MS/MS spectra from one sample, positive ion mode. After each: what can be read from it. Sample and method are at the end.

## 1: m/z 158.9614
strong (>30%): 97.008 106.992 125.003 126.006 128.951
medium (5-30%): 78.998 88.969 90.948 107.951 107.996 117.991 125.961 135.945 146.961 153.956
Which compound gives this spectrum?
Probably not a sample metabolite as such: iron adduct ion, FeC3H5NO3+. A better scan would help confirm this. Elutes at 31 s.

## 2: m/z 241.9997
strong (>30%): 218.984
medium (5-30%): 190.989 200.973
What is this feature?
Reads as inorganic or metal-containing ion. Elutes at 33 s.

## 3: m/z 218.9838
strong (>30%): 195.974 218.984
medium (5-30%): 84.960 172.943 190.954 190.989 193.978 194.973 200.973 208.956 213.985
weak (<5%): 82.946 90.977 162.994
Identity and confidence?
Reads as inorganic or metal-containing ion. Elutes at 34 s.

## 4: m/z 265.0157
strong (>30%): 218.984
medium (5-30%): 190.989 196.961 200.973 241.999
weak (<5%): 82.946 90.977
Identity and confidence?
Reads as metal adduct ion. Elutes at 34 s.

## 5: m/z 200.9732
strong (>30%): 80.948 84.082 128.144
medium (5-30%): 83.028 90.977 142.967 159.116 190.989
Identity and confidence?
Reads as inorganic or metal-containing ion. A better scan would help confirm this. Elutes at 34 s.

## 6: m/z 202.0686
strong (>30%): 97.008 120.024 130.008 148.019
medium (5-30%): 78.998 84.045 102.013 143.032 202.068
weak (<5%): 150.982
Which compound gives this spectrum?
Ion formula C6H13NNaO5+; adduct and structure open. A better scan would help confirm this. Much of the strong signal is not assigned to this ion. Elutes at 35 s.

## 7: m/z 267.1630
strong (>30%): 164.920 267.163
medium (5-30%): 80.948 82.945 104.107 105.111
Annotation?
Ion formula probably C11H24NO6+. What was isolated is the M+1 isotope of that ion. Elutes at 35 s.

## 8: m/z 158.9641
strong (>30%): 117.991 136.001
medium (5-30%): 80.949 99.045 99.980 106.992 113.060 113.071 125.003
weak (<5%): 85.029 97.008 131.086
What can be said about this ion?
Reads as inorganic or metal-containing ion. A better scan would help confirm this. Elutes at 36 s.

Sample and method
Acquired on: Q Exactive
Preparation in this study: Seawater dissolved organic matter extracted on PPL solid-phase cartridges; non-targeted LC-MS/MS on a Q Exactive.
Sample: run type: pooled QC
Title: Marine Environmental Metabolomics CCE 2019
